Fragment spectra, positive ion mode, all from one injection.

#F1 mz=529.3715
strong (> 25 %): 86.0602 [C4H8NO+] 175.1191 [C6H15N4O2+] 529.3710 [C25H49N6O6+ precursor]. medium (5–25 %): 113.0710 [C5H9N2O+] 116.0707 [C5H10NO2+] 131.0816 [C5H11N2O2+] 158.0922 [C6H12N3O2+]. weak (≤ 5 %): 112.0870 [C5H10N3+] 114.0551 [C5H8NO2+] 115.0867 [C5H11N2O+] 130.0975 [C5H12N3O+] 172.1080 [C7H14N3O2+] 327.2631 355.2591 [C19H35N2O4+].
Annotation: Ion C25H49N6O6+, likely [M+H]+ of C25H48N6O6; structure open. Estimated probability 0.81. It comes off at 256 s.

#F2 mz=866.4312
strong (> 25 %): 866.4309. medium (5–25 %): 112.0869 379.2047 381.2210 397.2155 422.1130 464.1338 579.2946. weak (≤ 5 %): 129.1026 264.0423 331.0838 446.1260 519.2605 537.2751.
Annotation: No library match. Formula: undetermined. Fragments with one fitting formula: 129.1026 C6H13N2O+, 112.0869 C5H10N3+. It comes off at 257 s.

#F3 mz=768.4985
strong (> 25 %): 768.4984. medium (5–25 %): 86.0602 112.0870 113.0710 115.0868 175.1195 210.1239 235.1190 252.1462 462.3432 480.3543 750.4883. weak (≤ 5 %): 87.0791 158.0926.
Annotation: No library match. Formula: undetermined. Precursor loses H2O to 750.4883. Fragments with one fitting formula: 115.0868 C5H11N2O+, 113.0710 C5H9N2O+, 86.0602 C4H8NO+. It comes off at 257 s.

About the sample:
Organism or sample type: Amycolatopsis
Mass spectrometer: Q-Exactive
Preparation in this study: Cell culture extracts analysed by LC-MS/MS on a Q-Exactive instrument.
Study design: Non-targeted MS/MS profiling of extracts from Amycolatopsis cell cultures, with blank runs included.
Material: cell culture extract
Method: Q-Exactive LC-MS/MS
Title: Amycolatopsis Extracts
